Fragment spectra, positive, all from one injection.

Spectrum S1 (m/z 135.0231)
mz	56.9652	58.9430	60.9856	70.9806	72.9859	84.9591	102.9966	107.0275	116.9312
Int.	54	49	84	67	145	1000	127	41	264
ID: Likely inorganic or metal-containing ion. Elutes at 20.0 min.

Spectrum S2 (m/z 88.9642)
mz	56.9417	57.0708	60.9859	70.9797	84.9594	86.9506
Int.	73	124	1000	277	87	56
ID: Likely inorganic or metal-containing ion. Elutes at 20.3 min.

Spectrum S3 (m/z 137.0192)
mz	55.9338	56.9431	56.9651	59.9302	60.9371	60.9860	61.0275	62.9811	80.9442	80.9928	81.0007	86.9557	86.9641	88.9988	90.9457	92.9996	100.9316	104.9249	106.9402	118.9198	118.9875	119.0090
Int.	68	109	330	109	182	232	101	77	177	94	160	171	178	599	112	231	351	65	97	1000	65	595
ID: Likely inorganic or metal-containing ion. Elutes at 20.4 min.

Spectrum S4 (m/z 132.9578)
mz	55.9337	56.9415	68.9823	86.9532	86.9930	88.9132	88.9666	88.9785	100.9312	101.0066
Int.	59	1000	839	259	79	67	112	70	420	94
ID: Likely inorganic or metal-containing ion. Elutes at 20.5 min.

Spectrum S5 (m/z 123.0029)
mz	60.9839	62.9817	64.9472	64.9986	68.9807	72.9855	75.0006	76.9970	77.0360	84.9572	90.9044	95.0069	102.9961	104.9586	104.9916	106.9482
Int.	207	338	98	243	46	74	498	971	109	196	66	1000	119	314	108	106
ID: Losses from the precursor: HF to 102.9961, CO to 95.0069, CH2O2 to 76.9970, C2H4O2 to 62.9817. No formula scored well. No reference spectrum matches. Elutes at 20.5 min.

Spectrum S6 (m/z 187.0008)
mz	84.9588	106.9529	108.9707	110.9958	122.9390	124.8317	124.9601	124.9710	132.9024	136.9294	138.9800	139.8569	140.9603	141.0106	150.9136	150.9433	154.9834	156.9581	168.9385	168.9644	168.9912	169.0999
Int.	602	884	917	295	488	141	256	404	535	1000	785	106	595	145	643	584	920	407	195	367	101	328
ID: Best ion formula, uncertain: C3H8O7P+. Some main peaks are unassigned, so the spectrum may be mixed. Elutes at 20.7 min.

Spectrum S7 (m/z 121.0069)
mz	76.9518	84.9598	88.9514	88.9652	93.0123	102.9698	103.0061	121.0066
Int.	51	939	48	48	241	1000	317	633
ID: Likely inorganic or metal-containing ion. Elutes at 20.7 min.

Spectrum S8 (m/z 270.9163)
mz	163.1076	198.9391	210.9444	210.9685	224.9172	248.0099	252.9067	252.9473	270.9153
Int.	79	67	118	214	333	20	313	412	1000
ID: Likely inorganic or metal-containing ion. Elutes at 20.8 min.

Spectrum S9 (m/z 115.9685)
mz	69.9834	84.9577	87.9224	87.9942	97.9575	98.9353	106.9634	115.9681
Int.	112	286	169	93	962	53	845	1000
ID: Likely inorganic or metal-containing ion. Elutes at 20.8 min.

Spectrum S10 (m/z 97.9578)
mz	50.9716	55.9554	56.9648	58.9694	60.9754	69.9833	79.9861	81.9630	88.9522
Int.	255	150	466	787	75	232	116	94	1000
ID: Likely inorganic or metal-containing ion. Elutes at 20.9 min.

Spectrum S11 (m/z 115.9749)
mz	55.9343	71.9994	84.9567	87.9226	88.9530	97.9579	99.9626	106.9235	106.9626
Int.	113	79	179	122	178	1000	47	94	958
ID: Likely inorganic or metal-containing ion. Elutes at 21.0 min.

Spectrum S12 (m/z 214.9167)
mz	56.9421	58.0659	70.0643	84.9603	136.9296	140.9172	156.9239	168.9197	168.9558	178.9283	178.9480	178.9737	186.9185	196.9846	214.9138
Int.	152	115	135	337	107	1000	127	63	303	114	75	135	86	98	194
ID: Likely inorganic or metal-containing ion. This scan alone may not settle the call. Elutes at 21.0 min.

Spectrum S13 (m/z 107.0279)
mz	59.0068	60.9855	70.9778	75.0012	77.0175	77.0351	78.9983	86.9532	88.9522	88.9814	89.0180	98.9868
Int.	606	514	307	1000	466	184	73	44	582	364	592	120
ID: Losses from the precursor: H2O to 89.0180, CH2O to 77.0175, CH4O to 75.0012, C2H6O to 60.9855. No formula scored well. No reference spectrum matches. Elutes at 21.1 min.

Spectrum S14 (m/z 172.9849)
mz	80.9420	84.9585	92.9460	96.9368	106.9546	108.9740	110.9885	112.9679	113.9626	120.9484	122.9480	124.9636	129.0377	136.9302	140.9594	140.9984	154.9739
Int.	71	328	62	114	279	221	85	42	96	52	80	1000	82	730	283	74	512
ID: Likely inorganic or metal-containing ion. Elutes at 21.1 min.

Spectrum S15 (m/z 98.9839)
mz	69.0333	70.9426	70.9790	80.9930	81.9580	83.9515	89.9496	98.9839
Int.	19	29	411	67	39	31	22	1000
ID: Likely inorganic or metal-containing ion. This scan alone may not settle the call. Elutes at 21.2 min.

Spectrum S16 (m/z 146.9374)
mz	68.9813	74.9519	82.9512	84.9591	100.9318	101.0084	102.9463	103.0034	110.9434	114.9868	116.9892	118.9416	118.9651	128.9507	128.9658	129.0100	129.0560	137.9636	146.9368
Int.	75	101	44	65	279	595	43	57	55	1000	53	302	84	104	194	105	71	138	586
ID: Likely inorganic or metal-containing ion. Elutes at 21.2 min.

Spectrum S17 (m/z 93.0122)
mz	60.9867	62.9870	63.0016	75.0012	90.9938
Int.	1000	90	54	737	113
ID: CH5N2OS+; most likely CH4N2OS as [M+H]+. No structure assigned. Elutes at 21.2 min.
Ranked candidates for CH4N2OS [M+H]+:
- hydroxythiourea, NC(=S)NO, p=11%
- diazenyl-methyl-oxidosulfanium, C[S+]([O-])N=N, p=7%
- hydroxy (1E)-N-aminomethanimidothioate, NN=CSO, p=4%
- hydroxy carbamimidothioate, N=C(N)SO, p=3%
- methoxysulfanyldiazene, COSN=N, p=3%
- not listed, p=72%

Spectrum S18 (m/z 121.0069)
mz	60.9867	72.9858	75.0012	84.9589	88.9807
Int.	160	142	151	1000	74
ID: Likely inorganic or metal-containing ion. Elutes at 21.2 min.

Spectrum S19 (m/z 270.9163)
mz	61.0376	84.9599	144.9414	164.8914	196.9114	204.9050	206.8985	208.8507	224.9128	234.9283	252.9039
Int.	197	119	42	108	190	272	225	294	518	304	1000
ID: Likely inorganic or metal-containing ion. Elutes at 21.3 min.

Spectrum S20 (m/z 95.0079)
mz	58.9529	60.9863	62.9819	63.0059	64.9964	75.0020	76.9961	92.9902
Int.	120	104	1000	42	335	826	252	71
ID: Losses from the precursor: H2O to 76.9961, HF to 75.0020, CH2O to 64.9964, CH4O to 62.9819. No formula scored well. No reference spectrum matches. Elutes at 21.3 min.

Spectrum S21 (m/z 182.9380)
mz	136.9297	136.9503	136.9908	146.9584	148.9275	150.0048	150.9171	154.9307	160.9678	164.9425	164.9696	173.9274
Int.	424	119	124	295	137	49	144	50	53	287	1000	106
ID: Likely inorganic or metal-containing ion. Elutes at 21.3 min.

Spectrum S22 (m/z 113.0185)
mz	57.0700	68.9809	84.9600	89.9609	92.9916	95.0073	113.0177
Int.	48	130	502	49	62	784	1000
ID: Losses from the precursor: H2O to 95.0073. No formula scored well. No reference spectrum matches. Elutes at 21.3 min.

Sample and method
Instrument: 6545 Q-TOF LC/MS
Run type: blank
Title: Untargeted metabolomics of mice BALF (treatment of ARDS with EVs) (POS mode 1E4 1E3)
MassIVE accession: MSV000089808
